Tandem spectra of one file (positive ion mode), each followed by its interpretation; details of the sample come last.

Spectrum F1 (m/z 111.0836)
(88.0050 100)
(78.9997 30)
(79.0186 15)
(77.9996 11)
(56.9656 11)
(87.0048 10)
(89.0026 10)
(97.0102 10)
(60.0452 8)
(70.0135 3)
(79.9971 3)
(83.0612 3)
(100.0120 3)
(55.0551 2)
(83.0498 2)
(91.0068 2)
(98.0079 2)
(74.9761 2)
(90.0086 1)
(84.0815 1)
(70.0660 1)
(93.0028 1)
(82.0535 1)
No confident match or formula. tR 725 s.

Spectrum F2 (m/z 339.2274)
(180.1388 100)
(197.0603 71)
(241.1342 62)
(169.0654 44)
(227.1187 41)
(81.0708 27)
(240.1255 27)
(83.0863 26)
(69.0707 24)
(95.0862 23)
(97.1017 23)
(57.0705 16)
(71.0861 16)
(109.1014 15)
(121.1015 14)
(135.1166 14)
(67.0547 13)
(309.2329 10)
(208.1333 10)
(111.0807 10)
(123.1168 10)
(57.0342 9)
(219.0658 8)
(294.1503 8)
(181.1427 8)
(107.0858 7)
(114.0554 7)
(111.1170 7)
Fragments with one fitting formula: 123.1168 C9H15+, 121.1015 C9H13+, 114.0554 C5H8NO2+, 111.1170 C8H15+, 111.0807 C7H11O+, 109.1014 C8H13+, 107.0858 C8H11+, 97.1017 C7H13+, 95.0862 C7H11+, 83.0863 C6H11+, 81.0708 C6H9+, 71.0861 C5H11+, 69.0707 C5H9+, 67.0547 C5H7+, 57.0705 C4H9+, 57.0342 C3H5O+. tR 726 s.

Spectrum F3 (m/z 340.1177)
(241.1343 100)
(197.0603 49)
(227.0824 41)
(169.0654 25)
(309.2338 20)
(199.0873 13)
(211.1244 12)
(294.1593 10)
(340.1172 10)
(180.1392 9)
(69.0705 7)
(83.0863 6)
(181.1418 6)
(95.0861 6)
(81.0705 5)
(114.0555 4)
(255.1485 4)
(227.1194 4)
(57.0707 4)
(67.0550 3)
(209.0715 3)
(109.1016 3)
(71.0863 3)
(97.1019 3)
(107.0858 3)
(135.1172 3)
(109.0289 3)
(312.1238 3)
Fragments with one fitting formula: 95.0861 C7H11+, 83.0863 C6H11+, 69.0705 C5H9+. tR 727 s.

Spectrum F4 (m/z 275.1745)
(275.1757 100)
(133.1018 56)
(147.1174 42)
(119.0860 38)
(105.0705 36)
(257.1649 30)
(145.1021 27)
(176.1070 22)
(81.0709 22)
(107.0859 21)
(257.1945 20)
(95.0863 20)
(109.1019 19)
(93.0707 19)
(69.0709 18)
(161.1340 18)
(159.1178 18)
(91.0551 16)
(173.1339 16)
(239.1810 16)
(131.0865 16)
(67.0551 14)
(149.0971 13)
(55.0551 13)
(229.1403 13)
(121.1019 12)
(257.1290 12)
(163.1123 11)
Ion formula probably C16H23N2O2+. tR 727 s.
Annotated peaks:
- 55.0551 = C4H7+
- 67.0551 = C5H7+
- 69.0709 = C5H9+
- 81.0709 = C6H9+
- 91.0551 = C7H7+
- 93.0707 = C7H9+
- 95.0863 = C7H11+
- 105.0705 = C8H9+
- 107.0859 = C8H11+
- 109.1019 = C8H13+
- 119.0860 = C9H11+
- 121.1019 = C9H13+
- 131.0865 = C10H11+
- 133.1018 = C10H13+
- 145.1021 = C11H13+
- 147.1174 = C11H15+
- 149.0971 = C10H13O+
- 159.1178 = C12H15+
- 161.1340 = C12H17+
- 163.1123 = C11H15O+
- 173.1339 = C13H17+
- 176.1070 = C11H14NO+
- 275.1757 = C16H23N2O2+ precursor

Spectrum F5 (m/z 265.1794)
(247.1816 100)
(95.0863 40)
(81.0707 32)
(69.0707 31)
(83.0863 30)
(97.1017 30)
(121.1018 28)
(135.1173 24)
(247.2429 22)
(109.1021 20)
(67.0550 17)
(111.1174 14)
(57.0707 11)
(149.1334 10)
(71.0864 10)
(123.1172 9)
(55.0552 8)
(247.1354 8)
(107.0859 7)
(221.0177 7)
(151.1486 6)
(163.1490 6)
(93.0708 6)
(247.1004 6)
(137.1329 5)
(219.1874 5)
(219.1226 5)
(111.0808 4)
Ion formula probably C16H25O3+. tR 727 s.
Annotated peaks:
- 55.0552 = C4H7+
- 57.0707 = C4H9+
- 67.0550 = C5H7+
- 69.0707 = C5H9+
- 71.0864 = C5H11+
- 81.0707 = C6H9+
- 83.0863 = C6H11+
- 93.0708 = C7H9+
- 95.0863 = C7H11+
- 97.1017 = C7H13+
- 107.0859 = C8H11+
- 109.1021 = C8H13+
- 111.0808 = C7H11O+
- 111.1174 = C8H15+
- 121.1018 = C9H13+
- 123.1172 = C9H15+
- 135.1173 = C10H15+
- 137.1329 = C10H17+
- 149.1334 = C11H17+
- 151.1486 = C11H19+
- 163.1490 = C12H19+

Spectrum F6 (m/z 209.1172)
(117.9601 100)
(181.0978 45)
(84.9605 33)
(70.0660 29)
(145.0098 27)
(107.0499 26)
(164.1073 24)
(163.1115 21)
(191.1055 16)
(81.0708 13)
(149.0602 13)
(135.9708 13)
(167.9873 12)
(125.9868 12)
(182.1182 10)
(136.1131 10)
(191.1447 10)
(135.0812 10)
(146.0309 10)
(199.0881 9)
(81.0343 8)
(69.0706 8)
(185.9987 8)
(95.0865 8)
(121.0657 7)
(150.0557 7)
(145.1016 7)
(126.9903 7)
Mass differences fit CH2O2 to 163.1115. Fragments with one fitting formula: 145.1016 C11H13+, 136.1131 C9H14N+, 135.0812 C9H11O+, 121.0657 C8H9O+, 107.0499 C7H7O+, 95.0865 C7H11+, 81.0708 C6H9+, 81.0343 C5H5O+, 70.0660 C4H8N+, 69.0706 C5H9+. Often a marker: 70.0660 (proline immonium); isomers are possible. tR 728 s.

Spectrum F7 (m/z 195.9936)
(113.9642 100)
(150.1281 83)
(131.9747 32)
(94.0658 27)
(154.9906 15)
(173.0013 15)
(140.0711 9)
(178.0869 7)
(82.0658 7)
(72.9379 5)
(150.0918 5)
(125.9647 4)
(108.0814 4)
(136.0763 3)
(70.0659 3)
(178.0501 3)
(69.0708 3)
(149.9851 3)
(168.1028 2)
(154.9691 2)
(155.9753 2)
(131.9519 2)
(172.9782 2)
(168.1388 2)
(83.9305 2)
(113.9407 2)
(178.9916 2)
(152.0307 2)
Unassigned. tR 728 s.

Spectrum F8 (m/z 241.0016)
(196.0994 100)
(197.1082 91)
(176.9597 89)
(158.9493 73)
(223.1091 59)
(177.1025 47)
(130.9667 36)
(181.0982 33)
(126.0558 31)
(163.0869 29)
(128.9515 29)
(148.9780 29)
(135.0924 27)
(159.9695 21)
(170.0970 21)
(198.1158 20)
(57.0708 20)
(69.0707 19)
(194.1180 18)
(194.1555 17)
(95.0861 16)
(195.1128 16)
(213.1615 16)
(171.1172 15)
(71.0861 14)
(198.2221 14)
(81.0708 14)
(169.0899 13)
Unassigned. tR 730 s.

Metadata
Source given for the study: cereal vinegar sediment (food)
Instrument: Q Exactive HF-X
Study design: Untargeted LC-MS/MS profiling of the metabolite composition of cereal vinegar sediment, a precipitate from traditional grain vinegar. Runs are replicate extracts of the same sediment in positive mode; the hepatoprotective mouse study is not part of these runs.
Method: positive mode, HSS T3, Q Exactive HF-X
Material: cereal vinegar sediment
Extract: 80% methanol
Title: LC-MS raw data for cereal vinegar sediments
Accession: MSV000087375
